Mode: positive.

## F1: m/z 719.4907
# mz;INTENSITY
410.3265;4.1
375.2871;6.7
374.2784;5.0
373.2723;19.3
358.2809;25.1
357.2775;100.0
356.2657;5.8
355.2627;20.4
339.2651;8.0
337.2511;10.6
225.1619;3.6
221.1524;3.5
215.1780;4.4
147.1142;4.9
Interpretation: Ion formula probably C36H72NaO12+. This ion alone may not settle the call. tR 5.5 min.
Peak formulas, by exact mass: 373.2723: C24H37O3+; 357.2775: C24H37O2+; 355.2627: C24H35O2+; 337.2511: C24H33O+; 215.1780: C16H23+

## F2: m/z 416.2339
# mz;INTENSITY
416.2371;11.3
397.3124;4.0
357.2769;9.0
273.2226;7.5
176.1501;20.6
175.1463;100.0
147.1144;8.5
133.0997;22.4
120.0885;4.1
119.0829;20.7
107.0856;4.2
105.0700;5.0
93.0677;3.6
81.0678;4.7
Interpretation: Tentatively Cc1cc(C(C)(C)C)cc(C)c1CN1CCN(c2ccc(S(N)(=O)=O)cc2)CC1 (C23H33N3O2S, [M+H]+). tR 5.5 min.
Chance of each structure for C23H33N3O2S [M+H]+: Cc1cc(C(C)(C)C)cc(C)c1CN1CCN(c2ccc(S(N)(=O)=O)cc2)CC1 (0.51); not listed (0.49)
Peak formulas, by exact mass: 416.2371: C23H34N3O2S+ precursor; 175.1463: C13H19+; 147.1144: C11H15+; 133.0997: C10H13+; 119.0829: C9H11+; 107.0856: C8H11+; 105.0700: C8H9+; 81.0678: C6H9+

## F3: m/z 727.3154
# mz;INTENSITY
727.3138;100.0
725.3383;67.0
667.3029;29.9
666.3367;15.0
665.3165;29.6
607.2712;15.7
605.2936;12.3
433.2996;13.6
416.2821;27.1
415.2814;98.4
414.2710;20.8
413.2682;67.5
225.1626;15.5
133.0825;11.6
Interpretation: Ion formula probably C33H52NaO16+. This scan alone may not settle the call. tR 5.5 min.
Peak formulas, by exact mass: 727.3138: C33H52NaO16+ precursor; 433.2996: C28H42NaO2+; 225.1626: C17H21+

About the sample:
Organism or sample type: Homo sapiens
MS platform: maXis impact HD
Method: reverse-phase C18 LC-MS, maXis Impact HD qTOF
Extract: 90% ethanol-water
Material: stool (fecal swab)
Title: American Gut Phase 1 - Metabolomics
Repository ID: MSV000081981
